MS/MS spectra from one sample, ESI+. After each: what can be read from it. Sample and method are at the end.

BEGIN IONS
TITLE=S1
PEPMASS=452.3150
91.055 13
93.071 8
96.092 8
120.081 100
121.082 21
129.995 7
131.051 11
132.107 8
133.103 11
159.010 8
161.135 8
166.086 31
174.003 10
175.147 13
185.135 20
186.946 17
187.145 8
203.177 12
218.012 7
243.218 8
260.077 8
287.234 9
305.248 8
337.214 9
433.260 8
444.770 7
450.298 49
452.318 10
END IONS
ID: A weak lead: FA 20:4 amide of phenylalanine, C29H41NO3, [M+H]+. tR 7.9 min.

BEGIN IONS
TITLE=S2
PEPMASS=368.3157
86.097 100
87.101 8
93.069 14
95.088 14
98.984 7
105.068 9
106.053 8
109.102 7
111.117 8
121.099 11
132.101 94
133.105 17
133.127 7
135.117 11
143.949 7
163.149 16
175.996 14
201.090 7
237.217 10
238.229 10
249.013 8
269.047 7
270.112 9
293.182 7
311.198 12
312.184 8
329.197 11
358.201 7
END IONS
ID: Likely formula C22H41NO3 ([M+H]+, ion C22H42NO3+). Class: Carboxylic acids and derivatives. tR 7.7 min.
Peak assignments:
- 86.097 = C5H12N+
- 93.069 = C7H9+
- 109.102 = C8H13+
- 111.117 = C8H15+
- 132.101 = C6H14NO2+
- 135.117 = C10H15+
- 163.149 = C12H19+

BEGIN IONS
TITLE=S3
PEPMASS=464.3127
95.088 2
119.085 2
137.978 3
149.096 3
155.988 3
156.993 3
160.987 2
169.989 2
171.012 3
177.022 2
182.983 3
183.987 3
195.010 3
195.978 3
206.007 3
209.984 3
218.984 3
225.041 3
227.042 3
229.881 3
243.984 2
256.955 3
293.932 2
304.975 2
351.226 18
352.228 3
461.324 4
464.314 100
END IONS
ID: Ion formula C28H43NNaO3+; adduct and structure open. This ion alone may not settle the call. tR 7.9 min.

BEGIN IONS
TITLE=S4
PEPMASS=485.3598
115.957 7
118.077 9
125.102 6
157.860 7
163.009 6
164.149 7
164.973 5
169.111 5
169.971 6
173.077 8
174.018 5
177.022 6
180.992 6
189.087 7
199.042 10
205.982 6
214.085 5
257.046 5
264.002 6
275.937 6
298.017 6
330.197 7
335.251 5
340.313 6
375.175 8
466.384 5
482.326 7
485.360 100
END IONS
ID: Ion formula probably C31H49O4+. A better scan would help confirm this. tR 8.1 min.

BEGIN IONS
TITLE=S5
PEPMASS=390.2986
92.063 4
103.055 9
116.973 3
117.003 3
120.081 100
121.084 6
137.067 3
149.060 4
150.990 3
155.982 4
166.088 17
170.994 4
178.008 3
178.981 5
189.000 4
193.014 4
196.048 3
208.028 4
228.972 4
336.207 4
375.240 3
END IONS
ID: Likely Phe-C15:0, CCCCCCCCCCCCCCC(=O)NC(Cc1ccccc1)C(=O)O or a close isomer (C24H39NO3, [M+H]+). Class: Carboxylic acids and derivatives. tR 7.8 min.
Peak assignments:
- 103.055 = C8H7+
- 120.081 = C8H10N+
- 149.060 = C9H9O2+
Possible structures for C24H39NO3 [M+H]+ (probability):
- Phe-C15:0, CCCCCCCCCCCCCCC(=O)NC(Cc1ccccc1)C(=O)O 24%
- none of these 76%

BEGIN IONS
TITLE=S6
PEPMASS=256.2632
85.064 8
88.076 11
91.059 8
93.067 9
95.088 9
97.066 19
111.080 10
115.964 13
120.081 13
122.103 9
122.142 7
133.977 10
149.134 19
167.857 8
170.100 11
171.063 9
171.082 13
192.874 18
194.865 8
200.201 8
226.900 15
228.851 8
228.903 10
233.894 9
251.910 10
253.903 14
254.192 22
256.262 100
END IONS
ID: Ion formula probably C16H34NO+. tR 7.8 min.

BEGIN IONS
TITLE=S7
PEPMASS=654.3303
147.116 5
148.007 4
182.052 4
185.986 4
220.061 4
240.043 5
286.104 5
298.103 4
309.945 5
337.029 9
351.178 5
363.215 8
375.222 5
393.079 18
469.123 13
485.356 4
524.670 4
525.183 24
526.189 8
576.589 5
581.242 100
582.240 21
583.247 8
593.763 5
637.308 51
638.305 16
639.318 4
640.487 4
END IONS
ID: Ion formula probably C33H54NO8P2+. This spectrum alone may not be enough to confirm it. tR 8.1 min.

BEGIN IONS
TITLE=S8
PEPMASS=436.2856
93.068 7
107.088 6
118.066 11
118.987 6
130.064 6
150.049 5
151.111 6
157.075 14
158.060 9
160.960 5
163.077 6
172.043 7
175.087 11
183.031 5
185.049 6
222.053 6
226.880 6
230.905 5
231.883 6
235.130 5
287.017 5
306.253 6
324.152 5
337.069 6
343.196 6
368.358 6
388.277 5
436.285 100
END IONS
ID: Ion formula probably C23H43NNaO3S+. A better scan would help confirm this. tR 8.0 min.

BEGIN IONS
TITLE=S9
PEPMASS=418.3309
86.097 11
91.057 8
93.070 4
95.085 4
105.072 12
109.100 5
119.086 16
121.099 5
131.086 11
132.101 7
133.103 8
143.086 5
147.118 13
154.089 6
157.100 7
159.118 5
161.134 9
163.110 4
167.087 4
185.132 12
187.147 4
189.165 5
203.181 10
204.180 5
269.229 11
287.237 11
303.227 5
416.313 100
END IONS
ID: Ion formula C26H44NO3+; adduct and structure open. A better scan would help confirm this. tR 7.9 min.

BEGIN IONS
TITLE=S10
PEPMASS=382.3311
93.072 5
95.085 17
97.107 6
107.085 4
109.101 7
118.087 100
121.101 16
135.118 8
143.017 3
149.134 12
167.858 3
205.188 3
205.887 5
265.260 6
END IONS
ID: Likely formula C23H43NO3 ([M+H]+, ion C23H44NO3+). A better scan would help confirm this. tR 8.1 min.
Peak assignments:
- 95.085 = C7H11+
- 107.085 = C8H11+
- 109.101 = C8H13+
- 118.087 = C5H12NO2+
- 121.101 = C9H13+
- 135.118 = C10H15+

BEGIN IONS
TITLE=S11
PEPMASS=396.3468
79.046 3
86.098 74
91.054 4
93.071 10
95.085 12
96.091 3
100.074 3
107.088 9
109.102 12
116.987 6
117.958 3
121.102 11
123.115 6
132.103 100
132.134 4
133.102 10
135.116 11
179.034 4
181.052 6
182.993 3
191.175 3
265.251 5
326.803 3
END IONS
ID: Likely the lipid FA 18:1 amide of leucine (C24H45NO3, [M+H]+). A better scan would help confirm this. tR 8.3 min.
Peak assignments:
- 91.054 = C7H7+
- 95.085 = C7H11+
- 109.102 = C8H13+
- 132.103 = C6H14NO2+
- 135.116 = C10H15+

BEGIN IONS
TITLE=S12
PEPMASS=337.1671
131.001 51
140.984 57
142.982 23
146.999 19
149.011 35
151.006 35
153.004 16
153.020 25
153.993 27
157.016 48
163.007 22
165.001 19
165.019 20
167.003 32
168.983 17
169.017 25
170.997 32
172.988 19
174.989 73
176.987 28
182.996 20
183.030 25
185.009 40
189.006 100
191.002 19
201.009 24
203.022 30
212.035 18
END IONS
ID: Reads as metal adduct ion. tR 8.0 min.

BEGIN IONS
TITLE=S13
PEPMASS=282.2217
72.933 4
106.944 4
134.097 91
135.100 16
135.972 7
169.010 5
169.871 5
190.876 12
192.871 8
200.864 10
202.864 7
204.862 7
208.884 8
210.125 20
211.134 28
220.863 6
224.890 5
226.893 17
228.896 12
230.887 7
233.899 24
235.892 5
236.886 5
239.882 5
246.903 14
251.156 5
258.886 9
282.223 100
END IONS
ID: Ion formula probably C20H28N+. tR 8.2 min.

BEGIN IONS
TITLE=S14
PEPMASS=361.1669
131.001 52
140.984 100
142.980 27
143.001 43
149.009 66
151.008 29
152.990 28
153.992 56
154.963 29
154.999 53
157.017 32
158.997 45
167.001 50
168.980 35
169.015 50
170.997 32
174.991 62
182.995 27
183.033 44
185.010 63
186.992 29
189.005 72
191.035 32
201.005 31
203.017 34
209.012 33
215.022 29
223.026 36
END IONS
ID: Reads as metal adduct ion. tR 7.9 min.

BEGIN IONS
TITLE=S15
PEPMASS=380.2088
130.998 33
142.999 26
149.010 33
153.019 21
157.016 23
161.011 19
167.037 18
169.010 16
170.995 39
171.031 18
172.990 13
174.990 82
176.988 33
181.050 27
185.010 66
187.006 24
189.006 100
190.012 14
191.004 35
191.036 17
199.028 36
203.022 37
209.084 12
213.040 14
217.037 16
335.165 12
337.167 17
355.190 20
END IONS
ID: Reads as metal adduct ion. tR 8.4 min.

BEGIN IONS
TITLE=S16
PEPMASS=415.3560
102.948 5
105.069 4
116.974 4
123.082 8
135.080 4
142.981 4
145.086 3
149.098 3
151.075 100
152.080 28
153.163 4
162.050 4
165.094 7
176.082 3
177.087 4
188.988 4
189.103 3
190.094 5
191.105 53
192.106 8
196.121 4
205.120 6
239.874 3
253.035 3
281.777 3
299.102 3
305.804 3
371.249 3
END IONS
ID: Ion formula probably C28H47O2+. A better scan would help confirm this. tR 8.5 min.
Peak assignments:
- 151.075 = C9H11O2+
Possible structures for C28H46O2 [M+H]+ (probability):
- CC(C)=CCCC(C)CCCC(C)CCCC1(C)CCc2cc(O)c(C)c(C)c2O1 11%
- CC(=CCCC1(C)CCc2cc(O)c(C)c(C)c2O1)CCCC(C)CCCC(C)C 7%
- CC(=CCCC(C)CCCC1(C)CCc2cc(O)c(C)c(C)c2O1)CCCC(C)C 6%
- CC(C)=CCCC(C)CCCC(C)CCCC1(C)CCc2c(C)c(O)cc(C)c2O1 6%
- CC(=CCCC(C)CCCC1(C)CCc2c(C)c(O)cc(C)c2O1)CCCC(C)C 5%
- none of these 65%

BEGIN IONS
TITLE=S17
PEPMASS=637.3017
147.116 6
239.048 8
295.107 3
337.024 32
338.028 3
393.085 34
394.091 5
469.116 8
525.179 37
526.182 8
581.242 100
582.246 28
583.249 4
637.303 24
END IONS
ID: Ion formula probably C33H51O8P2+. tR 8.1 min.
Peak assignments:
- 147.116 = C11H15+
- 337.024 = C11H15O8P2+
- 393.085 = C15H23O8P2+
- 469.116 = C21H27O8P2+
- 525.179 = C25H35O8P2+
- 581.242 = C29H43O8P2+
- 637.303 = precursor
Possible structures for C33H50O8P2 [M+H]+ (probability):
- CC(C)(C)c1ccc(OP2(=O)OCC3(CO2)COP(=O)(Oc2ccc(C(C)(C)C)cc2C(C)(C)C)OC3)c(C(C)(C)C)c1 47%
- none of these 53%

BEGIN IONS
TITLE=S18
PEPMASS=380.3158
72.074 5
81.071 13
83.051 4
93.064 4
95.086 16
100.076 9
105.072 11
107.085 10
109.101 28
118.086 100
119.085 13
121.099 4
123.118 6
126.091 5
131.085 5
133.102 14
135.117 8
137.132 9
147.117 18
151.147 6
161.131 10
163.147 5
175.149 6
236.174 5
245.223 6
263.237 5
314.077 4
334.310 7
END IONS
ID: A weak lead: FA 18:2 amide of norvaline, C23H41NO3, [M+H]+. tR 7.7 min.
Peak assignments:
- 95.086 = C7H11+
- 100.076 = C5H10NO+
- 107.085 = C8H11+
- 109.101 = C8H13+
- 118.086 = C5H12NO2+
- 119.085 = C9H11+
- 123.118 = C9H15+
- 126.091 = C7H12NO+
- 131.085 = C10H11+
- 135.117 = C10H15+
- 137.132 = C10H17+
- 147.117 = C11H15+
- 161.131 = C12H17+
- 163.147 = C12H19+
- 175.149 = C13H19+
- 263.237 = C18H31O+
- 334.310 = C22H40NO+

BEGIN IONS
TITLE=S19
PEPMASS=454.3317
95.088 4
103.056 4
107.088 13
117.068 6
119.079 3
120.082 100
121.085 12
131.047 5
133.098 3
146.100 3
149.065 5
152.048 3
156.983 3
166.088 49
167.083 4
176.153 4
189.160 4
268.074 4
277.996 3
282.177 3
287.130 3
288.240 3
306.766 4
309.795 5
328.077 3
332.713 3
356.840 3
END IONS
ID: Likely formula C29H43NO3 ([M+H]+, ion C29H44NO3+). A better scan would help confirm this. tR 8.1 min.
Peak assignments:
- 120.082 = C8H10N+

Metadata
Source: Mus musculus
Instrument: impact
Study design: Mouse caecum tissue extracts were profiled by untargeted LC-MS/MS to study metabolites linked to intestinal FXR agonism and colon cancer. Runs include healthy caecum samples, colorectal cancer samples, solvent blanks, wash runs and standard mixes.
Run details: extract: methanol-water (1:1); method: C18 RP-UHPLC, Bruker Maxis Impact, positive ESI; material: caecum tissue; health: healthy
Dataset: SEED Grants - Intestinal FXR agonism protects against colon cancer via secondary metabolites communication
